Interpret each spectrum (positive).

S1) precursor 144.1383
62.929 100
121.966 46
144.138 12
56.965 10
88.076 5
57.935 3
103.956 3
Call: Best ion formula, uncertain: C8H18NO+. This spectrum alone may not be enough to confirm it. Some main peaks are unassigned, so the spectrum may be mixed. Observed at 14.6 min.

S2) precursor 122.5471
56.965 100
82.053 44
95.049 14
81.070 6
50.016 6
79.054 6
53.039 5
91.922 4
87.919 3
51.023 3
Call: Unknown. Observed at 14.8 min.

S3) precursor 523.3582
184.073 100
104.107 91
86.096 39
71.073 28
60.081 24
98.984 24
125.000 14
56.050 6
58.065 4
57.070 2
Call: Ion formula C26H53NO7P+; adduct and structure open. Likely class: Glycerophospholipids. What was isolated is the M+1 isotope of that ion. Estimated probability 0.92. Observed at 14.8 min.

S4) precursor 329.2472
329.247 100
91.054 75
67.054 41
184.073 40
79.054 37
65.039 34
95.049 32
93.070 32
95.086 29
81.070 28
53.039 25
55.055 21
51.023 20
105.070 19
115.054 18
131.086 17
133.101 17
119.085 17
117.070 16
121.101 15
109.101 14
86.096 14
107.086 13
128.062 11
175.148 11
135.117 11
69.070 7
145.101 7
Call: By mass alone: 145.101 C11H13+, 135.117 C10H15+, 133.101 C10H13+, 131.086 C10H11+, 121.101 C9H13+, 119.085 C9H11+, 117.070 C9H9+, 115.054 C9H7+, 109.101 C8H13+, 107.086 C8H11+, 105.070 C8H9+, 95.086 C7H11+, 95.049 C6H7O+, 93.070 C7H9+, 91.054 C7H7+, 86.096 C5H12N+, 81.070 C6H9+, 79.054 C6H7+, 69.070 C5H9+, 67.054 C5H7+, 65.039 C5H5+, 55.055 C4H7+, 53.039 C4H5+, 51.023 C4H3+. Often a marker: 91.054 (benzyl or tropylium); isomers are possible. Observed at 14.7 min.

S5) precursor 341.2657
341.266 100 precursor
57.070 11 C4H9+
299.294 5
71.086 4 C5H11+
91.924 4
55.055 3 C4H7+
95.085 2 C7H11+
83.086 2 C6H11+
198.132 2
298.293 2
154.092 2
53.003 2 C3HO+
Call: [M+Na]+ of C18H38O4; probably Triethylene Glycol Monododecyl Ether, CCCCCCCCCCCCOCCOCCOCCO or a near isomer. Likely class: Organooxygen compounds. This ion alone may not settle the call. Estimated probability 0.72. Observed at 14.6 min.

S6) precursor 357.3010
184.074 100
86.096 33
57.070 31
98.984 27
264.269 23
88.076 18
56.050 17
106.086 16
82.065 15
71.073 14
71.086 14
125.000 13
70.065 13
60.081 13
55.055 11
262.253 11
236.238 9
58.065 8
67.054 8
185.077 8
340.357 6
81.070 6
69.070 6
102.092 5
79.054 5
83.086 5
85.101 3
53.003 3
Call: By mass alone: 106.086 C4H12NO2+, 102.092 C5H12NO+, 88.076 C4H10NO+, 86.096 C5H12N+, 83.086 C6H11+, 82.065 C5H8N+, 81.070 C6H9+, 79.054 C6H7+, 71.086 C5H11+, 70.065 C4H8N+, 69.070 C5H9+, 67.054 C5H7+, 60.081 C3H10N+, 58.065 C3H8N+, 57.070 C4H9+, 56.050 C3H6N+, 55.055 C4H7+. Observed at 14.7 min.

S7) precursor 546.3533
104.107 100 C5H14NO+
546.353 36 precursor
86.096 21 C5H12N+
71.073 19
146.982 17 C2H5NaO4P+
487.280 16 C23H45NaO7P+
60.081 8 C3H10N+
517.236 5
57.070 4 C4H9+
184.073 4
432.045 4
394.458 3
401.956 3
105.110 3
154.048 3
113.849 3
75.978 3
77.097 3
67.027 3
Call: C26H54NNaO7P+; most likely C26H54NO7P as [M+Na]+. No structure assigned. Likely class: Glycerophospholipids. Estimated probability 0.98. Observed at 14.7 min.

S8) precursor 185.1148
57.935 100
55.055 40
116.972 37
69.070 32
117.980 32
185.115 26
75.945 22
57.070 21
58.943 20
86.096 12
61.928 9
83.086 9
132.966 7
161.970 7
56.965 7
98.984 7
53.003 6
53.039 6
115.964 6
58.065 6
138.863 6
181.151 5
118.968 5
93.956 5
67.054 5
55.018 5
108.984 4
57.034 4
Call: By mass alone: 57.070 C4H9+. Observed at 14.6 min.

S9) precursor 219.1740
177.127 100 C12H17O+
51.023 50 C4H3+
161.096 46 C11H13O+
95.049 43 C6H7O+
219.174 37 precursor
50.016 23 C4H2+•
53.039 22 C4H5+
57.070 21 C4H9+
141.001 13
105.070 13 C8H9+
178.131 11
65.039 10 C5H5+
105.045 8
53.003 8 C3HO+
91.054 7 C7H7+
133.065 6 C9H9O+
78.047 6
77.039 5 C6H5+
162.100 3
133.101 3
63.023 3
79.054 3
91.921 2
55.055 2
56.965 2
67.054 2
Call: C15H23O+; most likely C15H22O as [M+H]+. No structure assigned. Estimated probability 0.81. Observed at 14.7 min.

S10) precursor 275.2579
57.070 100 C4H9+
107.070 74 C4H11O3+
89.060 66
71.086 42 C5H11+
85.101 11 C6H13+
Call: [M+H]+ of C16H34O3; probably 2-(2-dodecoxyethoxy)ethanol, CCCCCCCCCCCCOCCOCCO or a near isomer. Likely class: Organooxygen compounds. Estimated probability 0.77. Observed at 14.8 min.
Structure candidates for C16H34O3 [M+H]+, most likely first: 2-(2-dodecoxyethoxy)ethanol, CCCCCCCCCCCCOCCOCCO (0.77) | none of these (0.23)

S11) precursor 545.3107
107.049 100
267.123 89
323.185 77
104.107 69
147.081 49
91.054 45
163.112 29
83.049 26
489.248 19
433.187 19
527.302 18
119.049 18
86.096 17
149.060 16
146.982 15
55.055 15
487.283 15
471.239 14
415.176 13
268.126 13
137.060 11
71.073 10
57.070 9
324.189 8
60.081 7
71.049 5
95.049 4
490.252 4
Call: Neutral losses: H2O to 527.302, C4H8 to 489.248. By mass alone: 163.112 C11H15O+, 107.049 C7H7O+, 104.107 C5H14NO+, 91.054 C7H7+, 86.096 C5H12N+, 83.049 C5H7O+, 60.081 C3H10N+, 57.070 C4H9+, 55.055 C4H7+. Often a marker: 104.107 (choline), 91.054 (benzyl or tropylium); isomers are possible. Observed at 14.7 min.

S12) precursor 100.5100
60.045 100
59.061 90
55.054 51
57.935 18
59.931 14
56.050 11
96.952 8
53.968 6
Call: Unknown. Observed at 14.7 min.

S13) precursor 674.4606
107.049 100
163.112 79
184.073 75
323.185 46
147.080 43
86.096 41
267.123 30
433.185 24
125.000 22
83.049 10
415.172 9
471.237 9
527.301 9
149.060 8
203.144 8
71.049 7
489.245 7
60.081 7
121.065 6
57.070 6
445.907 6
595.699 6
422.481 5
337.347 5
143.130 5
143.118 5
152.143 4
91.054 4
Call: Formula candidates: C37H65NNaO8+ (90% of fragment height). By mass alone: 163.112 C11H15O+, 121.065 C8H9O+, 107.049 C7H7O+, 86.096 C5H12N+, 83.049 C5H7O+, 71.049 C4H7O+, 60.081 C3H10N+, 57.070 C4H9+. Observed at 14.7 min.

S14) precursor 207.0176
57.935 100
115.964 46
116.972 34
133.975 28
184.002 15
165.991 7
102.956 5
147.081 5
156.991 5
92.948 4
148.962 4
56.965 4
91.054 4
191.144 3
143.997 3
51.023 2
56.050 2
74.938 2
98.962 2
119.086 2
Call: Likely inorganic or metal-containing ion. Estimated probability 0.80. Observed at 14.7 min.

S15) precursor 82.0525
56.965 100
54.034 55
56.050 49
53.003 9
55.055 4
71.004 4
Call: By mass alone: 54.034 C3H4N+. Observed at 14.7 min.

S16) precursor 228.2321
228.232 100 precursor
55.055 68 C4H7+
67.054 60 C5H7+
95.086 46 C7H11+
57.070 42 C4H9+
81.070 29 C6H9+
69.070 21 C5H9+
109.101 19 C8H13+
175.148 12
83.085 12 C6H11+
53.003 11
53.039 10 C4H5+
51.023 10 C4H3+
72.045 9 C3H6NO+
79.054 9 C6H7+
97.101 8 C7H13+
50.016 8
91.924 8
95.049 7
93.070 7 C7H9+
71.049 7 C4H7O+
147.116 5
112.085 5
52.920 4
60.996 4
Call: C14H30NO+; most likely C14H29NO as [M+H]+. No structure assigned. Estimated probability 0.84. Observed at 14.7 min.
Structure candidates for C14H29NO [M+H]+, most likely first: 14-aminotetradecan-2-one, CC(=O)CCCCCCCCCCCCN (0.06) | Tetradecanamide, CCCCCCCCCCCCCC(N)=O (0.04) | none of these (0.90)

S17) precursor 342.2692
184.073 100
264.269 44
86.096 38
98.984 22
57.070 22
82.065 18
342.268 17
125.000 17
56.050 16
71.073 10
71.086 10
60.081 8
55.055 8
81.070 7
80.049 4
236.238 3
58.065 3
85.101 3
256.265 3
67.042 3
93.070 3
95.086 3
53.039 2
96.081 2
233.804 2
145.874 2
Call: By mass alone: 86.096 C5H12N+, 82.065 C5H8N+, 81.070 C6H9+, 71.086 C5H11+, 60.081 C3H10N+, 57.070 C4H9+, 56.050 C3H6N+, 55.055 C4H7+. Observed at 14.7 min.

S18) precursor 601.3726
107.049 100 C7H7O+
147.081 79 C10H11O+
267.123 74 C14H19O5+
323.185 56 C18H27O5+
163.112 47 C11H15O+
55.055 19 C4H7+
83.049 18 C5H7O+
415.177 16 C23H27O7+
489.252 16
119.049 10 C8H7O+
527.301 10 C31H43O7+
545.311 10 C31H45O8+
268.128 9
57.070 9 C4H9+
433.186 8 C23H29O8+
324.188 8
91.054 7 C7H7+
137.060 7 C8H9O2+
546.317 6
71.049 6 C4H7O+
91.923 5
149.059 5 C9H9O2+
281.216 4
181.123 4 C11H17O2+
Call: Best ion formula, uncertain: C35H53O8+. Estimated probability 0.63. Observed at 14.7 min.
Structure candidates for C35H52O8 [M+H]+, most likely first: CC(C)(C)c1cc(CCC(=O)OCC(CO)(CO)COC(=O)CCc2cc(C(C)(C)C)c(O)c(C(C)(C)C)c2)ccc1O (in silico) (0.16) | none of these (0.84)

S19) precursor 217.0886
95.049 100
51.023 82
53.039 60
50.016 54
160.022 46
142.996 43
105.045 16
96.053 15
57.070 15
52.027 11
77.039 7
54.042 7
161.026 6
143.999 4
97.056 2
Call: Formula candidates: C10H17O3S+ (57% of fragment height). By mass alone: 95.049 C6H7O+, 57.070 C4H9+, 53.039 C4H5+, 51.023 C4H3+. Observed at 14.7 min.

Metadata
Species: Homo sapiens
Mass spectrometer: Q Exactive
Sample: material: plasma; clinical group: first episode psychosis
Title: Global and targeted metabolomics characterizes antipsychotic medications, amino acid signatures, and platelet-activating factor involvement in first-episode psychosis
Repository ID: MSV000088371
